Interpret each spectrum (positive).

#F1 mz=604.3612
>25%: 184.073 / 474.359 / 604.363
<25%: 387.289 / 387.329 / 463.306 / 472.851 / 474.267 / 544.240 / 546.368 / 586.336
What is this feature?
Candidate ion formulas, none certain: C37H50NO6+, score 0.34; C30H55NO9P+, score 0.23. RT 1.4 min.

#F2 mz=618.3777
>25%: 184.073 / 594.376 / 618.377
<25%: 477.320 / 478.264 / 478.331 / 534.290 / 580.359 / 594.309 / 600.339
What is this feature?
Candidate ion formulas, none certain: C38H52NO6+, score 0.37. RT 1.6 min.

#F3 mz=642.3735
>25%: 433.293 / 557.287 [C26H47NaO9P+ (C5H11N lost)] / 616.359 / 642.375 [C31H58NNaO9P+ precursor]
<25%: 184.073 / 425.325 / 459.309 / 501.356 / 557.163 / 580.363 [C28H55NO9P+ (C3H3Na lost)] / 583.301 [C28H49NaO9P+ (C3H9N lost)] / 610.377 / 616.179 / 624.375
Best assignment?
Ion formula probably C31H58NNaO9P+. RT 1.8 min.

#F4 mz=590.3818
>25%: 184.073 / 510.357 [C25H53NO7P+ (C5H4O lost)] / 574.351 [C29H53NO8P+ (CH4 lost)] / 590.378 [C30H57NO8P+ precursor]
<25%: 201.075 [C9H13O5+] / 211.096 [C11H15O4+] / 266.283 / 364.261 [C18H39NO4P+] / 390.278 [C20H41NO4P+] / 433.332 [C27H45O4+] / 449.327 [C27H45O5+] / 492.342 / 526.376 / 526.429
Which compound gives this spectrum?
Ion formula probably C30H57NO8P+. This ion alone may not settle the call. RT 2.2 min.

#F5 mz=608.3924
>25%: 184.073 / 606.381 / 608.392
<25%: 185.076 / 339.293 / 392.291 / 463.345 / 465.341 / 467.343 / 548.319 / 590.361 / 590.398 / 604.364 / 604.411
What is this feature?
Ion formula C30H59NO9P+; adduct and structure open. RT 2.2 min.

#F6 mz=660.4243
>25%: 184.073 / 660.423 [C34H63NO9P+ precursor]
<25%: 606.377 [C30H57NO9P+ (C4H6 lost)] / 606.414 / 608.392 [C30H59NO9P+ (C4H4 lost)] / 642.388 / 650.365 / 650.434 / 658.340
What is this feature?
A weak lead: PS O-28:3, C34H62NO9P, [M+H]+. This scan alone may not settle the call. RT 2.2 min.

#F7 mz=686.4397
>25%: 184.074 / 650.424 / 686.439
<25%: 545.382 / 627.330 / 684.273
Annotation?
Candidate ion formulas, none certain: C43H60NO6+, score 0.16. RT 2.6 min.

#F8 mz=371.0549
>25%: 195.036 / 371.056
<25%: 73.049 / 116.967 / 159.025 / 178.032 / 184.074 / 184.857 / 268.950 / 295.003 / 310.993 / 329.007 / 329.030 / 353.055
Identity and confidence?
Reads as metal adduct ion. This scan alone may not settle the call. RT 3.0 min.

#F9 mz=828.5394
>25%: 828.536 [C44H79NO11P+ precursor]
<25%: 184.073 / 614.378 / 714.469 [C38H69NO9P+] / 770.496 / 782.481 / 782.564 / 792.521 [C44H75NO9P+ (2 H2O lost)] / 810.531 [C44H77NO10P+ (H2O lost)] / 825.915
Annotation?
Ion formula probably C44H79NO11P+. This scan alone may not settle the call. RT 3.0 min.
Candidates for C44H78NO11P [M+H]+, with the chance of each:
- CCCCCC=CCC1C(=CC2OC2CCCC(=O)OC(COC(=O)CCCCCCCCCCCCCCC)COP(=O)([O-])OCC[N+](C)(C)C)C(=O)CC1O, p=16%
- not listed, p=84%

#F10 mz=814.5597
>25%: 814.556 [C44H81NO10P+ precursor]
<25%: 184.073 / 714.469 [C38H69NO9P+] / 756.514 [C41H75NO9P+ (C3H6O lost)] / 774.526 [C41H77NO10P+ (C3H4 lost)] / 778.529 / 791.532 / 794.514 / 796.549 [C44H79NO9P+ (H2O lost)] / 809.466 / 809.540 / 811.980
Identity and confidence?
A weak lead: PC 36:4;O2, C44H80NO10P, [M+H]+. RT 3.1 min.

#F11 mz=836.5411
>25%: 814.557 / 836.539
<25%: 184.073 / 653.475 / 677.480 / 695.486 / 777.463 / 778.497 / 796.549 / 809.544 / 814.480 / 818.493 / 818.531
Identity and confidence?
Ion formula probably C44H80NNaO10P+. This ion alone may not settle the call. RT 3.1 min.

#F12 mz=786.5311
>25%: 786.523 [C42H77NO10P+ precursor]
<25%: 184.074 / 327.220 / 392.297 [C27H38NO+] / 443.269 / 532.337 / 574.392 / 592.402 / 627.464 [C39H63O6+] / 645.472 / 720.480 [C37H71NO10P+ (C5H6 lost)] / 728.474 / 768.502 / 783.995
Which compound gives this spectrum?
A weak lead: PC 34:4;O2, C42H76NO10P, [M+H]+. This scan alone may not settle the call. RT 3.2 min.

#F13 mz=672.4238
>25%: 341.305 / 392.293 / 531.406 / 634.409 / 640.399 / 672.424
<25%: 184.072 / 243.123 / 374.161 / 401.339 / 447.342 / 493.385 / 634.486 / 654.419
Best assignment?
Neutral losses: CH4O to 640.399, C2H8NO4P to 531.406. RT 3.4 min.

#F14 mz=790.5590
>25%: 772.550 [C42H79NO9P+ (H2O lost)] / 790.558 [C42H81NO10P+ precursor]
<25%: 184.073 / 728.482 [C39H71NO9P+ (C3H10O lost)] / 752.487 / 786.525 / 788.057
Annotation?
Ion formula probably C42H81NO10P+. Class: Glycerophospholipids. RT 3.4 min.

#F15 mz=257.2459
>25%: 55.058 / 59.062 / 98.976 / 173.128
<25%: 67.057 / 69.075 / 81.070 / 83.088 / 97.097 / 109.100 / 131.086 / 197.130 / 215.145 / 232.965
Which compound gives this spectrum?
Unknown. RT 3.5 min.

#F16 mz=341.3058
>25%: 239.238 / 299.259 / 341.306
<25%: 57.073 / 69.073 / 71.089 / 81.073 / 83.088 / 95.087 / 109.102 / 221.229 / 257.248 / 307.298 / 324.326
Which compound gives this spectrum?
Neutral losses: C3H6 to 299.259. Candidate ion formulas, none certain: C21H41O3+, score 0.47. RT 4.1 min.

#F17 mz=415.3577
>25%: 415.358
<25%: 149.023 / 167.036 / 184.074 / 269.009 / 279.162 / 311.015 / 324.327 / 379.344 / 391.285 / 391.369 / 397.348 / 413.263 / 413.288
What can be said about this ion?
Neutral losses: H2O to 397.348. RT 4.1 min.

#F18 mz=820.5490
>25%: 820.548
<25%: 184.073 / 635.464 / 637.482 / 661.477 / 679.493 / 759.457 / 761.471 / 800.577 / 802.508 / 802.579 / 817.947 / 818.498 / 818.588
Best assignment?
Ion C46H79NO9P+, likely [M+H]+ of C46H78NO9P; structure open. RT 4.2 min.

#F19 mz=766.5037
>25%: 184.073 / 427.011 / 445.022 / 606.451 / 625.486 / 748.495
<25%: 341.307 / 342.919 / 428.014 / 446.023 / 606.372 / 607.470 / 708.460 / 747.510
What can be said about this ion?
Neutral losses: H2O to 748.495, C2H8NO4P to 625.486. RT 4.4 min.

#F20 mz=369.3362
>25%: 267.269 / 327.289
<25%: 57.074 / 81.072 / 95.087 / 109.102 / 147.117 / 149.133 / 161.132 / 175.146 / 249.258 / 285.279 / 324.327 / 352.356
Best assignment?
Neutral losses: C3H6 to 327.289. Candidate ion formulas, none certain: C23H45O3+, score 0.70. The first would be C23H44O3 as [M+H]+. Assuming C23H45O3+: fragments: 327.289 C20H39O3+, 285.279 C18H37O2+, 267.269 C18H35O+, 249.258 C18H33+, 161.132 C12H17+, 147.117 C11H15+. RT 5.0 min.

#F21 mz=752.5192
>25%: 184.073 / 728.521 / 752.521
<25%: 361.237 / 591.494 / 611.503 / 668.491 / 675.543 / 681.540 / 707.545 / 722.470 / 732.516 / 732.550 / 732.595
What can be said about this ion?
Ion formula probably C42H75NO8P+. RT 5.2 min.

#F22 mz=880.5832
>25%: 603.534 [C39H71O4+] / 858.579 / 880.586 [C45H87NO13P+ precursor]
<25%: 184.072 / 625.509 / 627.530 / 651.536 / 673.512 / 820.586 / 846.564 [C45H83O12P+•] / 855.870 / 857.596 / 863.565 [C45H84O13P+ (NH3 lost)]
What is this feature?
Ion formula probably C45H87NO13P+. RT 5.8 min.

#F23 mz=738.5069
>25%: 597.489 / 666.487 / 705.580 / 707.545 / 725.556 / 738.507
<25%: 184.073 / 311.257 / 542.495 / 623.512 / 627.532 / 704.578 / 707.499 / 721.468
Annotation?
Ion formula C41H73NO8P+; adduct and structure open. This scan alone may not settle the call. Much of the strong signal is not assigned to this ion. RT 5.9 min.

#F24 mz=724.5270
>25%: 575.505 [C37H67O4+]
<25%: 184.074 / 239.239 / 263.240 / 306.281 / 337.276 / 388.263 / 583.508 / 716.522 / 724.528 [C41H75NO7P+ precursor]
Identity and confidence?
Ion formula probably C41H75NO7P+. Class: Glycerophospholipids. RT 6.4 min.

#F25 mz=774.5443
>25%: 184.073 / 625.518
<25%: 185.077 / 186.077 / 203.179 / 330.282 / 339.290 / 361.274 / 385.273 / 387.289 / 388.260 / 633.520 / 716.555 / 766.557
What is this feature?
Ion formula probably C45H77NO7P+. RT 6.5 min.

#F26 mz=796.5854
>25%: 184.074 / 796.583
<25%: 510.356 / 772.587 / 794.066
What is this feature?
Ion C45H83NO8P+, likely [M+H]+ of C45H82NO8P; structure open. Class: Glycerophospholipids. RT 6.5 min.

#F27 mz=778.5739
>25%: 385.274 / 386.278 / 637.519 / 775.548
<25%: 184.073 / 292.300 / 293.303 / 387.281 / 388.285 / 390.277 / 391.280 / 392.284 / 609.525 / 634.530 [C39H73NO3P+]
What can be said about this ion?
Ion C45H81NO7P+, likely [M+NH4]+ of C45H77O7P; structure open. RT 6.6 min.

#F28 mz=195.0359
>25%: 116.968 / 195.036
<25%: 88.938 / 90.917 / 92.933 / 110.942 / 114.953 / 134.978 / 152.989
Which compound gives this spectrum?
Reads as inorganic or metal-containing ion. RT 7.7 min.

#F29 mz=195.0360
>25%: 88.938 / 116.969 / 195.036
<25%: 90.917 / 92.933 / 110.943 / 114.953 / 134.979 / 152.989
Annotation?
Reads as inorganic or metal-containing ion. RT 7.9 min.

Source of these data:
Source: Rattus norvegicus
Preparation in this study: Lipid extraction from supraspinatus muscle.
Material: supraspinatus muscle
Setting: left shoulder
Health: rotator cuff tear
Time: 0 days after surgery
Study: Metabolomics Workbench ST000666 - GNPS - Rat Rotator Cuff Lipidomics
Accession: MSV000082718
